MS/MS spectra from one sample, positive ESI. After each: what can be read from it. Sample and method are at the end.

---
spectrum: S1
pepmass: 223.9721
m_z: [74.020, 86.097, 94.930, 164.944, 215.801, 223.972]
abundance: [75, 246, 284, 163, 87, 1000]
Reads as inorganic or metal-containing ion. Collision energy 27.5.

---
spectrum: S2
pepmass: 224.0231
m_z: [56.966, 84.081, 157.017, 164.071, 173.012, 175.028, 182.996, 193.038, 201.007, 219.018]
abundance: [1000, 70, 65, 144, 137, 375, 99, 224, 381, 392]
Probably not a sample metabolite as such: calcium adduct ion, CaC8H10NO4+. Collision energy 27.5.

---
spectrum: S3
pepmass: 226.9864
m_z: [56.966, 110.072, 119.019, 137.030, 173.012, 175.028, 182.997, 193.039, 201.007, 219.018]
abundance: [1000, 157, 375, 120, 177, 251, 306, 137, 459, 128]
Neutral losses: CO2 to 182.997. No formula scored well. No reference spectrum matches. Collision energy 27.5.

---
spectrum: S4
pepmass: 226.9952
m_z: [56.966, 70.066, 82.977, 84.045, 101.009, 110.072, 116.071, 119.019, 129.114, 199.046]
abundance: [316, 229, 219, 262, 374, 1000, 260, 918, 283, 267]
No formula scored well. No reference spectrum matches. Collision energy 27.5.

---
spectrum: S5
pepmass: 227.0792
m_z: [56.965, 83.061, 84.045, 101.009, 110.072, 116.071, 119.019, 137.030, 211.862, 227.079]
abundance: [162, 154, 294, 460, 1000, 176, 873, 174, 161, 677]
Tentative composition C11H12N2NaO2+. The call may need more than this one scan. Collision energy 27.5.

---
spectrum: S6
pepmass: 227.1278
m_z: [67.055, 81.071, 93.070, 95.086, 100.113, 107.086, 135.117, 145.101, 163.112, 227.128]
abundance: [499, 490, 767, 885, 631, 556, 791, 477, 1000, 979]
Neutral losses: CH2O2 + H2O to 163.112, C5H8O4 to 95.086, C6H10O4 to 81.071. Fragments with one fitting formula: 163.112 C11H15O+, 135.117 C10H15+, 107.086 C8H11+, 95.086 C7H11+, 93.070 C7H9+. No formula scored well. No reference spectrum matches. Collision energy 27.5.

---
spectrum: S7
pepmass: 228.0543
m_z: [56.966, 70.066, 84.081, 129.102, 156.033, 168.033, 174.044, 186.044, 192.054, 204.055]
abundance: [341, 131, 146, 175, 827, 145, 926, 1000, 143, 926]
Probably not a sample metabolite as such: calcium adduct ion, CaC8H14NO4+. Collision energy 27.5.

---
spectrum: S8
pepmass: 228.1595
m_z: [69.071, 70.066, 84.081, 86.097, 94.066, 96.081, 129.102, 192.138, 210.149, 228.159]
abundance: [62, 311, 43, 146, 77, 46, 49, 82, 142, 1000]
ion: ["C5H9+", "C4H8N+", "C5H10N+", "C5H12N+", "C6H8N+", "C6H10N+", null, "C12H18NO+ loss of 2 H2O", "C12H20NO2+ loss of H2O", "C12H22NO3+ precursor"]
Likely formula C12H21NO3 ([M+H]+, ion C12H22NO3+). Collision energy 27.5.

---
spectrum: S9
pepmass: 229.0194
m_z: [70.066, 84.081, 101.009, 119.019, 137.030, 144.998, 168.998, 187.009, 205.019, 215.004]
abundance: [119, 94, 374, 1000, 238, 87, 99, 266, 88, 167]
Neutral losses: C2H2O to 187.009. No formula scored well. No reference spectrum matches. Collision energy 27.5.

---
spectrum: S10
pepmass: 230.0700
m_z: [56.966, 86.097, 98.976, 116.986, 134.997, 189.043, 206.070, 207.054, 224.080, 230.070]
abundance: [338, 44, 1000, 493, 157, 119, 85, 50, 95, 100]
Probably not a sample metabolite as such: calcium adduct ion, CaC8H16NO4+. Collision energy 27.5.

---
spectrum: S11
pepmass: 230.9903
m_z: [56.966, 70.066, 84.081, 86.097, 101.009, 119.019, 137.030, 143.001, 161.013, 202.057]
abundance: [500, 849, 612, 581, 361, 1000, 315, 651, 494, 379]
No formula scored well. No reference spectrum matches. Collision energy 27.5.

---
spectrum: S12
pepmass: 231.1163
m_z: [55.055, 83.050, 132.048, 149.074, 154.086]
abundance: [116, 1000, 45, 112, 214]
ion: ["C4H7+", "C5H7O+", "C5H10NOS+ loss of C5H9NO", "C5H13N2OS+ loss of C5H6O", "C8H12NO2+ loss of C2H7NS"]
Likely formula C10H18N2O2S ([M+H]+, ion C10H19N2O2S+). Class: Carboxylic acids and derivatives. Collision energy 27.5.

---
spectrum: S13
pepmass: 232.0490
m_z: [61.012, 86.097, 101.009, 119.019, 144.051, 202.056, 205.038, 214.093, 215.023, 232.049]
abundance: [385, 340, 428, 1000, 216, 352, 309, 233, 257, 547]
Neutral losses: NH3 to 215.023, HCN to 205.038. No formula scored well. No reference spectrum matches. Collision energy 27.5.

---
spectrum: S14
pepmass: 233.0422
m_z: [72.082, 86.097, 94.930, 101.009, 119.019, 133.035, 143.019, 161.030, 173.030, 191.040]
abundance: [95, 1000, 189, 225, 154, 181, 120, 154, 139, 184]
No formula scored well. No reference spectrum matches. Collision energy 27.5.

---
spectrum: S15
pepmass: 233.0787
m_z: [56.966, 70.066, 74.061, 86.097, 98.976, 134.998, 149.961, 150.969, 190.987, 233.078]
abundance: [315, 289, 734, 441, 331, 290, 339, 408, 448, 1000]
Fragments with one fitting formula: 86.097 C5H12N+, 70.066 C4H8N+. No formula scored well. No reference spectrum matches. Collision energy 27.5.
